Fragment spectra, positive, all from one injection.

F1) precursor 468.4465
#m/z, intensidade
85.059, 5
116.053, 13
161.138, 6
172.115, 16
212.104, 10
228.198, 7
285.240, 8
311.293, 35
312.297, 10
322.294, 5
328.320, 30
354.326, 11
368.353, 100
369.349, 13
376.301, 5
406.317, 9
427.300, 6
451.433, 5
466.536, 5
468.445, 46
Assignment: Main product ions: 368.353 C23H46NO2+, 311.293 C20H39O2+. Tentatively CCCCCCCCCCCCCCCCCC(=O)OCCN1C(C)(C)CC(O)CC1(C)C or a related isomer (C29H57NO3, [M+H]+). tR 7.0 min.
Ranked candidates for C29H57NO3 [M+H]+: CCCCCCCCCCCCCCCCCC(=O)OCCN1C(C)(C)CC(O)CC1(C)C 0.60; other 0.40

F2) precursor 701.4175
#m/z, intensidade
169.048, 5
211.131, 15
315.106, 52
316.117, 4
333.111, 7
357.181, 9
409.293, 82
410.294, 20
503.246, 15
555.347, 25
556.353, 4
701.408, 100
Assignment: Tentatively CCCCCCCCCC(CC(=O)O)OC(=O)CC(CCCCCCC)OC1OC(C)C(O)C(O)C1OC1OC(C)C(O)C(O)C1O or a related isomer (C34H62O13, [M+Na]+). tR 5.4 min.
Ranked candidates for C34H62O13 [M+Na]+: CCCCCCCCCC(CC(=O)O)OC(=O)CC(CCCCCCC)OC1OC(C)C(O)C(O)C1OC1OC(C)C(O)C(O)C1O 0.38; other 0.62

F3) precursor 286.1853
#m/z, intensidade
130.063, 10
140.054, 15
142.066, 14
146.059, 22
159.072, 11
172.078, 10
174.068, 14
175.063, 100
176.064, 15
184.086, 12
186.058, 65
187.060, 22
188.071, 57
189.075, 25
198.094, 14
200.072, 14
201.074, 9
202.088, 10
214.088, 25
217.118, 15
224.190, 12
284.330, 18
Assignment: Reads as calcium adduct ion (CaC17H28N+). tR 5.8 min.

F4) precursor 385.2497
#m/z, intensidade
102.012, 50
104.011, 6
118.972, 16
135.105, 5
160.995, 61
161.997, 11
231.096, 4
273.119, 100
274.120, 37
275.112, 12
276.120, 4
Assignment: Main product ions: 273.119 C11H21N4S2+, 231.096 C10H19N2S2+, 118.972 C2H3N2S2+. C19H37N4S2+; most likely C19H36N4S2 as [M+H]+. No structure assigned. tR 7.2 min.
Ranked candidates for C19H36N4S2 [M+H]+: 6-(dioctylamino)-1H-1,3,5-triazine-2,4-dithione, CCCCCCCCN(CCCCCCCC)c1nc(=S)[nH]c(=S)[nH]1 0.10; 6-[bis(2-ethylhexyl)amino]-1H-1,3,5-triazine-2,4-dithione, CCCCC(CC)CN(CC(CC)CCCC)c1nc(=S)[nH]c(=S)[nH]1 0.06; other 0.84

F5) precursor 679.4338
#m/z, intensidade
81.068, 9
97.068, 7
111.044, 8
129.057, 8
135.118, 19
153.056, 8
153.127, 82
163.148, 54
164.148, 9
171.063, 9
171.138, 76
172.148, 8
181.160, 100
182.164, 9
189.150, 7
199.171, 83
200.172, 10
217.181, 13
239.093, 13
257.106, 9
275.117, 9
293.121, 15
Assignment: Peaks explained: 199.171 C12H23O2+, 181.160 C12H21O+. Tentatively CCCCCCCCCC(CC(=O)OC(CCCCCCC)CC(=O)O)OC1OC(C)C(O)C(O)C1OC1OC(C)C(O)C(O)C1O or a related isomer (C34H62O13, [M+H]+). Likely class: Fatty Acyls. tR 5.4 min.
Ranked candidates for C34H62O13 [M+H]+: CCCCCCCCCC(CC(=O)OC(CCCCCCC)CC(=O)O)OC1OC(C)C(O)C(O)C1OC1OC(C)C(O)C(O)C1O 0.18; CCCCCCCCCC(CC(=O)O)OC(=O)CC(CCCCCCC)OC1OC(C)C(O)C(O)C1OC1OC(C)C(O)C(O)C1O 0.14; other 0.68

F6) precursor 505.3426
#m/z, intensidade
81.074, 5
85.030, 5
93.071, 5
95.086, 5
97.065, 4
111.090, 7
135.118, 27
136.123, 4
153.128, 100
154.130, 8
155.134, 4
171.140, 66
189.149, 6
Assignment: Likely Rha-C10-C10, CCCCCCCC(CC(=O)O)OC(=O)CC(CCCCCCC)OC1OC(C)C(O)C(O)C1O or a close isomer (C26H48O9, [M+H]+). tR 5.3 min.
Ranked candidates for C26H48O9 [M+H]+: Rha-C10-C10, CCCCCCCC(CC(=O)O)OC(=O)CC(CCCCCCC)OC1OC(C)C(O)C(O)C1O 0.78; other 0.22

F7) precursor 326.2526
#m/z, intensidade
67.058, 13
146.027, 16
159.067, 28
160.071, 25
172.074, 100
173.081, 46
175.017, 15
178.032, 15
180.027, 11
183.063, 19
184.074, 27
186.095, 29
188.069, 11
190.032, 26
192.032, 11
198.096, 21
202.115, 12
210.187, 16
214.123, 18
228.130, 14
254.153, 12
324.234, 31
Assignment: Peaks explained: 254.153 C17H20NO+, 214.123 C14H16NO+, 210.187 C13H24NO+, 184.074 C12H10NO+, 172.074 C11H10NO+. C22H32NO+; most likely C22H31NO as [M+H]+. No structure assigned. tR 5.4 min.

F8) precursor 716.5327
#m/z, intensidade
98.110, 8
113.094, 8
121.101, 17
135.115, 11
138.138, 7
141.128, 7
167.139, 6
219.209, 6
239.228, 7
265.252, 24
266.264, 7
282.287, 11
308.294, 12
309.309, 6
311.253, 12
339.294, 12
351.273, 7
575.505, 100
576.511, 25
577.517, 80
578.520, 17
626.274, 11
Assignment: Ion formula probably C39H75NO8P+. A better scan would help confirm this. tR 6.4 min.

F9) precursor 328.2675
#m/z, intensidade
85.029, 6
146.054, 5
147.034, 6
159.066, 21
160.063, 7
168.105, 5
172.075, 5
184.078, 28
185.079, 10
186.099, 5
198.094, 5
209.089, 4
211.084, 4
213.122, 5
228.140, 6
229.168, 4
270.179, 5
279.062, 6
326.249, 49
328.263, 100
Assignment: Ion formula probably C22H34NO+. A better scan would help confirm this. tR 5.8 min.

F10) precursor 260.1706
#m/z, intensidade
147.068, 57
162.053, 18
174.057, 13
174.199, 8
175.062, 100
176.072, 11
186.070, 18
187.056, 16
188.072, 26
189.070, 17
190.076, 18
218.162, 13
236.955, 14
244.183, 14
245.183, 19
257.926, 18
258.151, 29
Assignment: Reads as calcium adduct ion (CaC15H26N+). A better scan would help confirm this. tR 5.7 min.

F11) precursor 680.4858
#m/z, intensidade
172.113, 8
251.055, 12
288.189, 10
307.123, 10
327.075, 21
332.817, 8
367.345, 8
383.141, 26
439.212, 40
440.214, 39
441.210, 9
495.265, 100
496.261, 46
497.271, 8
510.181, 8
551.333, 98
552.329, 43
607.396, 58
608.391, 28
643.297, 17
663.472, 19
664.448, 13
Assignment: Fragments: 551.333 C34H48O4P+, 495.265 C30H40O4P+. Ion formula probably C42H67NO4P+. tR 7.1 min.

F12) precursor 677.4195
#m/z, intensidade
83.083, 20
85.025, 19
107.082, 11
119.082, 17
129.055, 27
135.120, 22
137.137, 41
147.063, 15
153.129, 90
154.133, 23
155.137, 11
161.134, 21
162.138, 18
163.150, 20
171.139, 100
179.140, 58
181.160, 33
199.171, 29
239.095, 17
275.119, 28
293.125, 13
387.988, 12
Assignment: Ion formula probably C34H61O13+. A better scan would help confirm this. Much of the strong signal is not assigned to this ion. tR 5.2 min.

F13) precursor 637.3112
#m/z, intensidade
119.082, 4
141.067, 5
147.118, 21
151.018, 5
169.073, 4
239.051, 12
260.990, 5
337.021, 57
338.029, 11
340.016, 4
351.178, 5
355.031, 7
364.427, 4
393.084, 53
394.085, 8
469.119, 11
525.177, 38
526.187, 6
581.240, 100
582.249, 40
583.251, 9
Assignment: Ion formula probably C33H51O8P2+. tR 6.2 min.
Ranked candidates for C33H50O8P2 [M+H]+: CC(C)(C)c1ccc(OP2(=O)OCC3(CO2)COP(=O)(Oc2ccc(C(C)(C)C)cc2C(C)(C)C)OC3)c(C(C)(C)C)c1 0.47; other 0.53

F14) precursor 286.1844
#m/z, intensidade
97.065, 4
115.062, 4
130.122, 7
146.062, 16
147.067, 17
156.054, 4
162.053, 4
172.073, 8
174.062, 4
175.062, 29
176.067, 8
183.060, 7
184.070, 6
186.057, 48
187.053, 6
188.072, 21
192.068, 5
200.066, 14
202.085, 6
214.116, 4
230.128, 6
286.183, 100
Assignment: Reads as calcium adduct ion (CaC15H29NNa+). A better scan would help confirm this. tR 6.5 min.

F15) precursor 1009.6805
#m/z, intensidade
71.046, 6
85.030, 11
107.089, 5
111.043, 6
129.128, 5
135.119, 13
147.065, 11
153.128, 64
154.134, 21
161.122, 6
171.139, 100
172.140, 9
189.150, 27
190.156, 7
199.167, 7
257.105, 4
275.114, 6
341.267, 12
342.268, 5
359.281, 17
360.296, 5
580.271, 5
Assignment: Tentatively Rha-C10-C10, CCCCCCCC(CC(=O)O)OC(=O)CC(CCCCCCC)OC1OC(C)C(O)C(O)C1O or a related isomer (C26H48O9, [2M+H]+). Another ion of the same compound would help confirm this. tR 5.3 min.

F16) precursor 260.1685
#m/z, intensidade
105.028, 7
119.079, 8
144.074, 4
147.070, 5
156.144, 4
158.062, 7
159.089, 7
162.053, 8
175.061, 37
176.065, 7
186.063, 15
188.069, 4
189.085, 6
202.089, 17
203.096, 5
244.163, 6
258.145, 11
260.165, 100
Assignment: Reads as calcium adduct ion (CaC15H26N+). A better scan would help confirm this. tR 6.5 min.

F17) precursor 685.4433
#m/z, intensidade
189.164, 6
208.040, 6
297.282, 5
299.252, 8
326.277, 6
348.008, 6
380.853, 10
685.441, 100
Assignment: Ion formula probably C42H63NaO4P+. Another ion of the same compound would help confirm this. tR 6.9 min.

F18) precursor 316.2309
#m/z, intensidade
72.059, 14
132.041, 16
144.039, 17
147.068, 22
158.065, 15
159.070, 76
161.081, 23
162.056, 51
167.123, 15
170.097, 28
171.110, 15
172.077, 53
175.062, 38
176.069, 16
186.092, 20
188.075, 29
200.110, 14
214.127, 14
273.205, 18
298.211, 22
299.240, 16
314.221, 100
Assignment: Ion formula probably C20H30NO2+. A better scan would help confirm this. tR 5.3 min.

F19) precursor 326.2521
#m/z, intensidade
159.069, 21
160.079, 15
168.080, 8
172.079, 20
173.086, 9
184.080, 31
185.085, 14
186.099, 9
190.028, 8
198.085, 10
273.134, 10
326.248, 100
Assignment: Ion formula probably C22H32NO+. A better scan would help confirm this. tR 5.8 min.

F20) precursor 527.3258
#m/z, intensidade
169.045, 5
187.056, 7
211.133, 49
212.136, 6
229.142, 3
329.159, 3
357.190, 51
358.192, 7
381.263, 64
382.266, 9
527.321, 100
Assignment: Precursor loses C6H10O4 to 381.263. Likely Rha-C10-C10, CCCCCCCC(CC(=O)O)OC(=O)CC(CCCCCCC)OC1OC(C)C(O)C(O)C1O or a close isomer (C26H48O9, [M+Na]+). Likely class: Fatty Acyls. tR 5.3 min.
Ranked candidates for C26H48O9 [M+Na]+: Rha-C10-C10, CCCCCCCC(CC(=O)O)OC(=O)CC(CCCCCCC)OC1OC(C)C(O)C(O)C1O 0.81; other 0.19

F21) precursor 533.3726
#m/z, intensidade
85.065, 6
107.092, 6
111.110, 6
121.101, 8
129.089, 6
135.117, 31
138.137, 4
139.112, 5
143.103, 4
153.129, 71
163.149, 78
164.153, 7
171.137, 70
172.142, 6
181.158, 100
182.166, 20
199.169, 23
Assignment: Tentatively CCCCCCCCCC(CC(=O)OC(CCCCCCC)CC(=O)O)OC1OC(C)C(O)C(O)C1O or a related isomer (C28H52O9, [M+H]+). Likely class: Fatty Acyls. tR 5.8 min.
Ranked candidates for C28H52O9 [M+H]+: CCCCCCCCCC(CC(=O)OC(CCCCCCC)CC(=O)O)OC1OC(C)C(O)C(O)C1O 0.26; CCCCCCCCCC(CC(=O)O)OC(=O)CC(CCCCCCC)OC1OC(C)C(O)C(O)C1O 0.18; other 0.56

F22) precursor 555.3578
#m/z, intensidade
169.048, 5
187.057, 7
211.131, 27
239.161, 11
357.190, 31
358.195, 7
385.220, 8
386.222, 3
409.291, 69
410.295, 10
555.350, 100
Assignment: Tentatively CCCCCCCCCC(CC(=O)O)OC(=O)CC(CCCCCCC)OC1OC(C)C(O)C(O)C1O or a related isomer (C28H52O9, [M+Na]+). tR 5.8 min.
Ranked candidates for C28H52O9 [M+Na]+: CCCCCCCCCC(CC(=O)O)OC(=O)CC(CCCCCCC)OC1OC(C)C(O)C(O)C1O 0.40; CCCCCCCCCC(CC(=O)OC(CCCCCCC)CC(=O)O)OC1OC(C)C(O)C(O)C1O 0.15; other 0.45

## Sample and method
Source: Pseudomonas aeruginosa
MS platform: microTOF LC
Study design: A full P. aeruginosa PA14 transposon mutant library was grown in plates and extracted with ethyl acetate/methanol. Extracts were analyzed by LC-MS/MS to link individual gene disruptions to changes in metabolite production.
Run details: strain: PA14; extract: ethyl acetate/methanol; genotype: transposon insertion mutant from library
Study: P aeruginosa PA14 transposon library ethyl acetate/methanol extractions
Keywords: proteomics
MassIVE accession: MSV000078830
